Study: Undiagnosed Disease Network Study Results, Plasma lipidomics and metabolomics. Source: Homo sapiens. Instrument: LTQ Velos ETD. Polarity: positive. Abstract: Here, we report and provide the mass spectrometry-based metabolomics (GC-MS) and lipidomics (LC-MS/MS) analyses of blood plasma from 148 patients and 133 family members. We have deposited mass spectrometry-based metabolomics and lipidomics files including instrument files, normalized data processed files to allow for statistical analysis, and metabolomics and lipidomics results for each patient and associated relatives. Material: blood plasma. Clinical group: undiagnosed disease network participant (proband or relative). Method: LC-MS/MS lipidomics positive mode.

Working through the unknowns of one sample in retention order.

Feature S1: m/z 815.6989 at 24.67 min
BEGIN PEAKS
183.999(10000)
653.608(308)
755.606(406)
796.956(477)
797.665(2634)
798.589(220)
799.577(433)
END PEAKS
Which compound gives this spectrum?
Ion formula C47H96N2O6P+; adduct and structure open. A better scan would help confirm this.

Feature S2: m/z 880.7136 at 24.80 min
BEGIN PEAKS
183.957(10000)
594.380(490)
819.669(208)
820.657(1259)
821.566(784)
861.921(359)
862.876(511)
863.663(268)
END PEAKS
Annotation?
Ion formula C52H99NO7P+; adduct and structure open. A better scan would help confirm this.

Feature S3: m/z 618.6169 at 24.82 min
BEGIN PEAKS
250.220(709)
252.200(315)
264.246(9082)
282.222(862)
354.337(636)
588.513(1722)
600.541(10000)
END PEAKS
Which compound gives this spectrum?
Ion formula C41H80NO2+; adduct and structure open. A better scan would help confirm this. Much of the strong signal is not assigned to this ion.

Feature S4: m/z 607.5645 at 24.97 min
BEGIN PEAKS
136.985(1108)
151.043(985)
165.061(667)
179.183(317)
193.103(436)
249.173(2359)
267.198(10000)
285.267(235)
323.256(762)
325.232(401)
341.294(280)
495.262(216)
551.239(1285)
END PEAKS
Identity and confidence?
Ion formula C39H75O4+; adduct and structure open. A better scan would help confirm this.

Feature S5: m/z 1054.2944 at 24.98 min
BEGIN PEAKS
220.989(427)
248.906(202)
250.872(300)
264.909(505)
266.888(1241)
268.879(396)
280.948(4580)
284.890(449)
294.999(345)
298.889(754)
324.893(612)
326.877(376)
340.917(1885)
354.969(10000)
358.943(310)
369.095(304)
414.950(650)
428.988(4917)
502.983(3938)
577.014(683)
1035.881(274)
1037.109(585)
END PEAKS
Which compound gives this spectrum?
Likely siloxane background ion. A better scan would help confirm this. Confidence 0.93.

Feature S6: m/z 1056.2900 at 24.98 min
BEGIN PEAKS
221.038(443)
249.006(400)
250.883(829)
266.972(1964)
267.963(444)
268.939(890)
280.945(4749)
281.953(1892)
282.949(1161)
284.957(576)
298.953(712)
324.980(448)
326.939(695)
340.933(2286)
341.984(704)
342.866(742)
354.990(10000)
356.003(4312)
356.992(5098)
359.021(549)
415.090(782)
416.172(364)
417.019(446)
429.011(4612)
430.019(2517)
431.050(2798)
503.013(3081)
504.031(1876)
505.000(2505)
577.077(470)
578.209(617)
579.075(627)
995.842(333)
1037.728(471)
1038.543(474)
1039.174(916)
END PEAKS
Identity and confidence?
Likely siloxane background ion. A better scan would help confirm this. Confidence 0.93.

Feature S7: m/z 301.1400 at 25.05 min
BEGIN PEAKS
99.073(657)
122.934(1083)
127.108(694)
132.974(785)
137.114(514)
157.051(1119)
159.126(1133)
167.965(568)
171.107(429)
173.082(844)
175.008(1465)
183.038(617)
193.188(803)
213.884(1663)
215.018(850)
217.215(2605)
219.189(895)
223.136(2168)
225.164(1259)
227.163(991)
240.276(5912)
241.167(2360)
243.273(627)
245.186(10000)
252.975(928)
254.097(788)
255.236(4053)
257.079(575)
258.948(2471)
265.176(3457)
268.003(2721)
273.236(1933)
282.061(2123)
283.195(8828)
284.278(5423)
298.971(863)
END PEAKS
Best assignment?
Ion formula probably C16H22NaO4+. A better scan would help confirm this.

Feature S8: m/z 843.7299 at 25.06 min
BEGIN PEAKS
183.992(10000) C7H5O4P+•
783.713(240)
825.062(474)
825.734(3528)
END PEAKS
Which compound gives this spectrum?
Probably SM 44:1;O2, C49H99N2O6P, as [M+H]+. A better scan would help confirm this. Confidence 0.79.

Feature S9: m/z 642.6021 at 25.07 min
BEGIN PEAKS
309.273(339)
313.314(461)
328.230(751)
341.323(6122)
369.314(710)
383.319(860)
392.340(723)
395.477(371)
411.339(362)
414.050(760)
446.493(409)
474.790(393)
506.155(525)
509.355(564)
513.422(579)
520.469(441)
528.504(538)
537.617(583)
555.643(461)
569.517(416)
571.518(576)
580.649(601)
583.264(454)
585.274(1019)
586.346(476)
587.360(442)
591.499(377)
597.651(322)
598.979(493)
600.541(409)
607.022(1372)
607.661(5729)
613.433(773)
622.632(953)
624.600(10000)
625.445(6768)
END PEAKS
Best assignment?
Ion formula probably C39H80NO5+. A better scan would help confirm this.

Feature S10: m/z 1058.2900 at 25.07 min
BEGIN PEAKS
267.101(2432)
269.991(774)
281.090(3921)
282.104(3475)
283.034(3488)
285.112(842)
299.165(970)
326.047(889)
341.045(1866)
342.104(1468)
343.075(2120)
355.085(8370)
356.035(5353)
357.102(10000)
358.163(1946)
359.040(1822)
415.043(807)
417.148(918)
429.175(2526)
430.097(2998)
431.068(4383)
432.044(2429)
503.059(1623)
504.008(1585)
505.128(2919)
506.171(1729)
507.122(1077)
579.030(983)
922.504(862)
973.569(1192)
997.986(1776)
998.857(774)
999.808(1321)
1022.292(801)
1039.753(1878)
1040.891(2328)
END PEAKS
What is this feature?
Likely siloxane background ion. A better scan would help confirm this. Confidence 0.93.

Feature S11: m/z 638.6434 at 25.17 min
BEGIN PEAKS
266.284(1682) C18H36N+
284.295(3474) C18H38NO+
302.305(800) C18H40NO2+
354.373(1603) C23H48NO+
602.624(667) C41H80NO+ (loss of 2 H2O)
620.633(10000) C41H82NO2+ (loss of H2O)
END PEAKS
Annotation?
Probably Cer 41:0;O2, C41H83NO3, as [M+H]+. Confidence 0.82.

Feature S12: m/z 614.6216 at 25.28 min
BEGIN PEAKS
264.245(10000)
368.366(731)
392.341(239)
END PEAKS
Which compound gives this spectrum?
Ion formula probably C42H80NO+. A better scan would help confirm this. Confidence 0.89.

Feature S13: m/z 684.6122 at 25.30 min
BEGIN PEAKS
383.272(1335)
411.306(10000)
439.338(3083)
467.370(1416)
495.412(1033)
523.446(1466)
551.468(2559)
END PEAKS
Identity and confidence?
Ion formula C41H82NO6+; adduct and structure open. A better scan would help confirm this. Much of the strong signal is not assigned to this ion.

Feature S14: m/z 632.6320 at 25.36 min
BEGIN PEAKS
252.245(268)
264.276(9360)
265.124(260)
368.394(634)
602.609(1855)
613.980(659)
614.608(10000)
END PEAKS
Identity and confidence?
Ion formula probably C42H82NO2+. A better scan would help confirm this. Much of the strong signal is not assigned to this ion.

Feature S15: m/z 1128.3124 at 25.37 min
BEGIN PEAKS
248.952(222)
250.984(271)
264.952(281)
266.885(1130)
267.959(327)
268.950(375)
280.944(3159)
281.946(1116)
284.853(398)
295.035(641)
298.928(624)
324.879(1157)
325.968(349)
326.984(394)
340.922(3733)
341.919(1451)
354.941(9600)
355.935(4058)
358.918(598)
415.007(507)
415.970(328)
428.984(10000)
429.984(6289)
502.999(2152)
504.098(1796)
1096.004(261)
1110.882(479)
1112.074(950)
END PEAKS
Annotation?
Likely siloxane background ion. A better scan would help confirm this. Confidence 0.93.

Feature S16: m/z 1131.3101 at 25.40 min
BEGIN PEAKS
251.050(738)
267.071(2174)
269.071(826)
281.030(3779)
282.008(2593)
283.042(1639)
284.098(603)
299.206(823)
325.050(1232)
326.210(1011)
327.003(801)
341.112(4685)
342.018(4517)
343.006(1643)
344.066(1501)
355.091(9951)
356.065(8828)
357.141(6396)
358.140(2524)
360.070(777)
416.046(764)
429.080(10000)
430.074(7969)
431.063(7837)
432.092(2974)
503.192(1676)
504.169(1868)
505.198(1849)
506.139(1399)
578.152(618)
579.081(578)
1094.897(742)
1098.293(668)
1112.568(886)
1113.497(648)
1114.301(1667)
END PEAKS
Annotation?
Likely siloxane background ion. A better scan would help confirm this. Confidence 0.93.
